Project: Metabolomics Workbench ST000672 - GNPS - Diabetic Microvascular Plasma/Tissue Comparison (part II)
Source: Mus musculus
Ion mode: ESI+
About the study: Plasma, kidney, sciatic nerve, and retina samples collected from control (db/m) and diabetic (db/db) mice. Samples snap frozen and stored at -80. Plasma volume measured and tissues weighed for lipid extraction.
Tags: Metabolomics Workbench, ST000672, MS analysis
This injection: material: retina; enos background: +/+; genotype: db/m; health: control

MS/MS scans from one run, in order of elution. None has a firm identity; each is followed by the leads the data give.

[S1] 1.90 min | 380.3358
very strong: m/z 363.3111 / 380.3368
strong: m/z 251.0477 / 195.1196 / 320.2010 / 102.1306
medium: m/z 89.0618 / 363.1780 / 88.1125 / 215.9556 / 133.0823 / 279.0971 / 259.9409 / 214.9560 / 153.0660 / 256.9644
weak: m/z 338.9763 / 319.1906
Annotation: Tentative composition C20H46NO5+. This scan alone may not settle the call.

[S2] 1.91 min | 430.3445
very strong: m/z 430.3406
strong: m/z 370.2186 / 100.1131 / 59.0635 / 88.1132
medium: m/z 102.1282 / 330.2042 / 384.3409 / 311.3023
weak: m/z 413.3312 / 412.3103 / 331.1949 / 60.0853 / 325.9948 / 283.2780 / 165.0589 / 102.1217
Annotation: Neutral losses: CH2O2 to 384.3409. By mass alone: 102.1282 C6H16N+, 100.1131 C6H14N+, 88.1132 C5H14N+. No confident formula. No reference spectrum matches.

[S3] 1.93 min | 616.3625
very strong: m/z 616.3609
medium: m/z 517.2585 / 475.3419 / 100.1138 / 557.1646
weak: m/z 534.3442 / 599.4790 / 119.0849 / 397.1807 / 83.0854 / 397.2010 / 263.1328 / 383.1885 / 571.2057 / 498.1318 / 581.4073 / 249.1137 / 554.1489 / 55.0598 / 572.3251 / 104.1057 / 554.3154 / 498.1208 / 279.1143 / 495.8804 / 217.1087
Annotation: Neutral losses: C2H8NO4P to 475.3419. By mass alone: 119.0849 C9H11+, 83.0854 C6H11+. No confident formula. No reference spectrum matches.

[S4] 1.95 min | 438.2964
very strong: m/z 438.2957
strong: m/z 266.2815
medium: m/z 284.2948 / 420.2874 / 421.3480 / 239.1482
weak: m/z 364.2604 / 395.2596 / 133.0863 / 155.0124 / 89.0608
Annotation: The ion is C21H45NO6P+.

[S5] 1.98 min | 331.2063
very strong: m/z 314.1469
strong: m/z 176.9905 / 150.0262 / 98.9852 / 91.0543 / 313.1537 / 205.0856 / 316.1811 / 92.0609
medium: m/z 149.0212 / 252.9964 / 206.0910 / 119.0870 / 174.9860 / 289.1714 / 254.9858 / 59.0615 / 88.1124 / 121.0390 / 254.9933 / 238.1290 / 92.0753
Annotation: Tentative composition C24H27O+. Another ion of the same compound would help confirm this. Much of the strong signal is not assigned to this ion.

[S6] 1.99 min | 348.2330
very strong: m/z 119.0856 [C9H11+]
strong: m/z 348.2327 [precursor] / 331.2057 [C24H27O+ (loss of NH3)]
medium: m/z 91.0552 [C7H7+] / 331.0010
Annotation: Likely formula C24H26O ([M+NH4]+, ion C24H30NO+). Confidence 0.90.
Possible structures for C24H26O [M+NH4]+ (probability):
  0.18 2,4-Bis(1-methyl-1-phenylethyl)phenol, CC(C)(c1ccccc1)c1ccc(O)c(C(C)(C)c2ccccc2)c1
  0.03 3,5-bis(2-phenylpropan-2-yl)phenol, CC(C)(c1ccccc1)c1cc(O)cc(C(C)(C)c2ccccc2)c1
  0.79 something else

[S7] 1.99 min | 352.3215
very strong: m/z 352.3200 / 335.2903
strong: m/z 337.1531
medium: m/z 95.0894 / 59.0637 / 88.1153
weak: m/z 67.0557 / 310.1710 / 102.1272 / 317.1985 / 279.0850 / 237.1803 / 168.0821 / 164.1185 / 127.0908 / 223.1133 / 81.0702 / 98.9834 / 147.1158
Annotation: Tentative composition C22H42NO2+. This scan alone may not settle the call.

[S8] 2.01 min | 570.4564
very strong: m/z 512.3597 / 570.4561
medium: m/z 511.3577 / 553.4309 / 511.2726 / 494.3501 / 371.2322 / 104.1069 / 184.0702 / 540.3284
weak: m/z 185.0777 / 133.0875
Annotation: Likely formula C29H60O9 ([M+NH4]+, ion C29H64NO9+). Much of the strong signal is not assigned to this ion.
